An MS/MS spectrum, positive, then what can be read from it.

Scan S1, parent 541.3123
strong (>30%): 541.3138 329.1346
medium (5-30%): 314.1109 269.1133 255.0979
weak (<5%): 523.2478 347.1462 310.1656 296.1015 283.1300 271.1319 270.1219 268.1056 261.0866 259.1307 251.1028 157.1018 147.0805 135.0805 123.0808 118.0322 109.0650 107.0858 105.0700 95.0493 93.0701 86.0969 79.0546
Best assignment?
Candidate ion formulas, none certain: C27H45N2O9+, score 0.63. Assuming C27H45N2O9+: fragment formulas: 347.1462 C14H23N2O8+, 329.1346 C14H21N2O7+, 283.1300 C13H19N2O5+, 269.1133 C12H17N2O5+, 255.0979 C11H15N2O5+. Retention time: 8.9 min.

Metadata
Source given for the study: Ocean Environmental Samples
MS platform: Q Exactive
Study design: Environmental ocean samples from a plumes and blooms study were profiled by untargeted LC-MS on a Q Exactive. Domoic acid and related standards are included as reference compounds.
Method: Q Exactive LC-MS
Project: 220420 PlumesBlooms EnvMetabOrbi
MassIVE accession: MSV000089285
